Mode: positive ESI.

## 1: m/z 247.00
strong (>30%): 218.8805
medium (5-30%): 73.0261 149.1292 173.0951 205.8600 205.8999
Reads as inorganic or metal-containing ion. A better scan would help confirm this. (p = 0.78). tR 19.2 min.

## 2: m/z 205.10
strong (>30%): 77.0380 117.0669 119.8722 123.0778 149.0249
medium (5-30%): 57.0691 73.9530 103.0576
Reads as inorganic or metal-containing ion. A better scan would help confirm this. (p = 0.78). tR 19.2 min.

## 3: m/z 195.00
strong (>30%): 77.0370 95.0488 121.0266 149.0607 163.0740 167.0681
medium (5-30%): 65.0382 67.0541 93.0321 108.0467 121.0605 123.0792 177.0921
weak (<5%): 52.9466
No annotation. tR 19.2 min.

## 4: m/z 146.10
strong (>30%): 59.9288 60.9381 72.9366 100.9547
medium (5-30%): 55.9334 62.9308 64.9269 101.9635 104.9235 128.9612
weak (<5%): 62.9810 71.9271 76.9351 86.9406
Reads as inorganic or metal-containing ion. (p = 0.80). tR 19.2 min.

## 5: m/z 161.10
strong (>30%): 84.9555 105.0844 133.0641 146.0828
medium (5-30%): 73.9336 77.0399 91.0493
Reads as inorganic or metal-containing ion. A better scan would help confirm this. (p = 0.78). tR 19.2 min.

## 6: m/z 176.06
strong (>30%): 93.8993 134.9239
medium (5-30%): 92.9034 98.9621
Reads as inorganic or metal-containing ion. A better scan would help confirm this. (p = 0.78). tR 19.2 min.

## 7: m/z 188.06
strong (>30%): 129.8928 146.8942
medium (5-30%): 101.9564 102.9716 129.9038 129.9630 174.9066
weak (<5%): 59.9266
Reads as inorganic or metal-containing ion. (p = 0.80). tR 19.2 min.

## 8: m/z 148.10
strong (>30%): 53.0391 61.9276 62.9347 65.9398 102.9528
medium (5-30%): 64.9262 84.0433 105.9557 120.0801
Reads as inorganic or metal-containing ion. (p = 0.80). tR 19.2 min.

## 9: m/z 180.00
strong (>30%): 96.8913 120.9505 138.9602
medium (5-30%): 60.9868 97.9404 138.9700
Reads as inorganic or metal-containing ion. (p = 0.80). tR 19.2 min.

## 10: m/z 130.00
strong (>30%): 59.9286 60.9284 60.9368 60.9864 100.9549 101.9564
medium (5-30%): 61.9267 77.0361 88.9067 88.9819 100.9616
Reads as inorganic or metal-containing ion. (p = 0.80). tR 19.2 min.

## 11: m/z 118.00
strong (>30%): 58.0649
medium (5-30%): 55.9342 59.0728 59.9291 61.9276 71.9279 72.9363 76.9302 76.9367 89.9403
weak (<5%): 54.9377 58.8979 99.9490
Reads as inorganic or metal-containing ion. (p = 0.80). tR 19.2 min.

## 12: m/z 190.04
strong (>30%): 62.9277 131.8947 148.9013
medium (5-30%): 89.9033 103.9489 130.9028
Reads as inorganic or metal-containing ion. A better scan would help confirm this. (p = 0.78). tR 19.2 min.

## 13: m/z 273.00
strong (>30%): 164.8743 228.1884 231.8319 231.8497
Reads as inorganic or metal-containing ion. A better scan would help confirm this. (p = 0.78). tR 19.2 min.

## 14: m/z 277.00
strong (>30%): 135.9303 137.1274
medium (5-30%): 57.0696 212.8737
Reads as inorganic or metal-containing ion. A better scan would help confirm this. (p = 0.78). tR 19.2 min.

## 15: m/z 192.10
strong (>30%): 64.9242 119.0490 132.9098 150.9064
Reads as inorganic or metal-containing ion. A better scan would help confirm this. (p = 0.78). tR 19.2 min.

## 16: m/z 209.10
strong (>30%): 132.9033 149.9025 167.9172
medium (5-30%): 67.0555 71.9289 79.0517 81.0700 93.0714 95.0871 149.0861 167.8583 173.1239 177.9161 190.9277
Reads as inorganic or metal-containing ion. A better scan would help confirm this. (p = 0.78). tR 19.2 min.

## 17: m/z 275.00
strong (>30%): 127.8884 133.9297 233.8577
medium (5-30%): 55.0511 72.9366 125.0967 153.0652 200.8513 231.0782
Reads as inorganic or metal-containing ion. A better scan would help confirm this. (p = 0.78). tR 19.2 min.

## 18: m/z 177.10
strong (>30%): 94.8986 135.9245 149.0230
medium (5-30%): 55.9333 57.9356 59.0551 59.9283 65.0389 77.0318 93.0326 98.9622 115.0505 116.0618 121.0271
Reads as inorganic or metal-containing ion. A better scan would help confirm this. (p = 0.78). tR 19.2 min.

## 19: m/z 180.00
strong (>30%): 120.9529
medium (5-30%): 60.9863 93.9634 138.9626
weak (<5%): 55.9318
Reads as inorganic or metal-containing ion. A better scan would help confirm this. (p = 0.78). tR 19.2 min.

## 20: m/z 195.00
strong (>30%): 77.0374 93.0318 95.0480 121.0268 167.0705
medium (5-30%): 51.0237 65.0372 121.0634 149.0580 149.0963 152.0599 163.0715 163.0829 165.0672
No confident match or formula. tR 19.2 min.

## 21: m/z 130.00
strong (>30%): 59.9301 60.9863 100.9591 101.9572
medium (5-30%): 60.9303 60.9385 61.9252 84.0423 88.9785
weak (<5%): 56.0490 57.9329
Reads as inorganic or metal-containing ion. (p = 0.80). tR 19.2 min.

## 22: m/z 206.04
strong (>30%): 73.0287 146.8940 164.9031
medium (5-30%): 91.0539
Reads as inorganic or metal-containing ion. A better scan would help confirm this. (p = 0.78). tR 19.2 min.

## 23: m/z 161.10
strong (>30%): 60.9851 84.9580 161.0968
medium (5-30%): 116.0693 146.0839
Reads as inorganic or metal-containing ion. A better scan would help confirm this. (p = 0.78). tR 19.2 min.

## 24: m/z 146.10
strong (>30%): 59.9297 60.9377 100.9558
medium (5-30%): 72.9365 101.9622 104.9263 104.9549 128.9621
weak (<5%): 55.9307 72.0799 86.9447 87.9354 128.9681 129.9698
Reads as inorganic or metal-containing ion. (p = 0.80). tR 19.2 min.

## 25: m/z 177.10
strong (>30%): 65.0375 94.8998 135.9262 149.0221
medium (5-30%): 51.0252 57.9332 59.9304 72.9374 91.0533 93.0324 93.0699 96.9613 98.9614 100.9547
Reads as inorganic or metal-containing ion. A better scan would help confirm this. (p = 0.78). tR 19.2 min.

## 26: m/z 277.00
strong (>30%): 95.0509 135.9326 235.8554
Reads as inorganic or metal-containing ion. A better scan would help confirm this. (p = 0.78). tR 19.2 min.

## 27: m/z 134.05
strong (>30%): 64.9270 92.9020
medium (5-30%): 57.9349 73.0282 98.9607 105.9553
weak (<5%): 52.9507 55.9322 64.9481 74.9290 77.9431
Reads as inorganic or metal-containing ion. (p = 0.80). tR 19.2 min.

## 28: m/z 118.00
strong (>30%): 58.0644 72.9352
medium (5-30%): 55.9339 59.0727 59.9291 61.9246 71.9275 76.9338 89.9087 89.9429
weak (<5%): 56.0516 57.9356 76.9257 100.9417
Reads as inorganic or metal-containing ion. (p = 0.80). tR 19.2 min.

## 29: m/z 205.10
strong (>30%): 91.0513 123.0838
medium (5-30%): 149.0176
Reads as inorganic or metal-containing ion. A better scan would help confirm this. (p = 0.78) The spectrum may be mixed. tR 19.2 min.

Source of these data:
Organism: Mus musculus
MS platform: ABI Sciex 5600 TripleTOF
Treatment: none (chow diet)
Genotype: wild type
Material: serum
Sample: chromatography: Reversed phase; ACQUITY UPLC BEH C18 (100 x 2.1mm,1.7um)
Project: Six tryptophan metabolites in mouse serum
